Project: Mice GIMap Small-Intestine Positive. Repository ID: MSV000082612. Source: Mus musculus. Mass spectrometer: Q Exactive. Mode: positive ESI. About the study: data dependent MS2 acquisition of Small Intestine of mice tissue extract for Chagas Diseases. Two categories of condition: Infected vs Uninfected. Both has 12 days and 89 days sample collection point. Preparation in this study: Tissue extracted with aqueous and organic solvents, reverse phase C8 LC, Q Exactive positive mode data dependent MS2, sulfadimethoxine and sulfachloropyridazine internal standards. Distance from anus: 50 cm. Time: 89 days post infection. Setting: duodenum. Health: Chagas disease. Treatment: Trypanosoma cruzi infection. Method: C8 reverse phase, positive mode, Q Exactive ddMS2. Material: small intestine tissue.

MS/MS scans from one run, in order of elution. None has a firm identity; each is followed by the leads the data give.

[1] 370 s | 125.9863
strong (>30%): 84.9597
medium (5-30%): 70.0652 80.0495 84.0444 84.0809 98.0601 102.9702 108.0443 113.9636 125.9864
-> Probably not a sample metabolite as such: calcium adduct ion, CaC3H4NO2+. (p = 0.65)

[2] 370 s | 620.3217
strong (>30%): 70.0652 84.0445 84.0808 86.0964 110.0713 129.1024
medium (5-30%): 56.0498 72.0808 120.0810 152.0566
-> Fragments with one fitting formula: 129.1024 C6H13N2O+, 120.0810 C8H10N+, 110.0713 C5H8N3+, 86.0964 C5H12N+, 84.0808 C5H10N+, 84.0445 C4H6NO+, 72.0808 C4H10N+, 70.0652 C4H8N+, 56.0498 C3H6N+. Possible markers: 120.0810 (phenylalanine immonium), 110.0713 (histidine immonium), 86.0964 (leucine or isoleucine immonium).

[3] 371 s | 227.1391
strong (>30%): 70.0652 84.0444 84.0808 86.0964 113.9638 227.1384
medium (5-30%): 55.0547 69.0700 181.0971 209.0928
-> Likely formula C11H18N2O3 ([M+H]+, ion C11H19N2O3+). (p = 0.71).
Candidates for C11H18N2O3 [M+H]+, with the chance of each: Amobarbital, CCC1(CCC(C)C)C(=O)N=C(O)NC1=O: 8%; cyclo(2-Hydroxy-Pro-Leu), CC(C)CC1NC(=O)C2(O)CCCN2C1=O: 3%; not listed: 89%
Annotated peaks: 55.0547 = C4H7+; 69.0700 = C5H9+; 70.0652 = C4H8N+; 84.0444 = C4H6NO+; 84.0808 = C5H10N+; 86.0964 = C5H12N+; 181.0971 = C9H13N2O2+ loss of C2H6O; 227.1384 = C11H19N2O3+ (precursor)

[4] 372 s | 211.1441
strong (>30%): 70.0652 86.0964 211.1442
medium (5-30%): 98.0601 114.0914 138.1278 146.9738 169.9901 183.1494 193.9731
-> Likely Cyclo(proline-leucine), CC(C)CC1NC(=O)C2CCCN2C1=O or a close isomer (C11H18N2O2, [M+H]+). Likely class: Carboxylic acids and derivatives. (p = 0.84).
Candidates for C11H18N2O2 [M+H]+, with the chance of each: Cyclo(proline-leucine), CC(C)CC1NC(=O)C2CCCN2C1=O: 39%; not listed: 61%
Annotated peaks: 70.0652 = C4H8N+; 86.0964 = C5H12N+; 98.0601 = C5H8NO+; 114.0914 = C6H12NO+ loss of C5H7NO; 138.1278 = C9H16N+ loss of C2H3NO2; 183.1494 = C10H19N2O+ loss of CO; 211.1442 = C11H19N2O2+ (precursor)

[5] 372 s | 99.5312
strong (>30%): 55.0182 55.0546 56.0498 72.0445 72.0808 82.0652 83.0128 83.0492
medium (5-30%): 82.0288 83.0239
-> Not annotated.

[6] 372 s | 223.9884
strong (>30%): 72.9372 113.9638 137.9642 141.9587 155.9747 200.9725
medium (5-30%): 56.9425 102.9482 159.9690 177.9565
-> Reads as inorganic or metal-containing ion. (p = 0.80)

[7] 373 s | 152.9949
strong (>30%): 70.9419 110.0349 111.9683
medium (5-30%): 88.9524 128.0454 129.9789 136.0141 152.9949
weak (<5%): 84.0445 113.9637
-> Reads as inorganic or metal-containing ion. This scan alone may not settle the call. (p = 0.78)

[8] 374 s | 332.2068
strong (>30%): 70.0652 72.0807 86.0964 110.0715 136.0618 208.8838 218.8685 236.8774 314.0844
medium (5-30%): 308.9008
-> Tentative composition C16H30NO6+. The call may need more than this one scan. Much of the strong signal is not assigned to this ion.
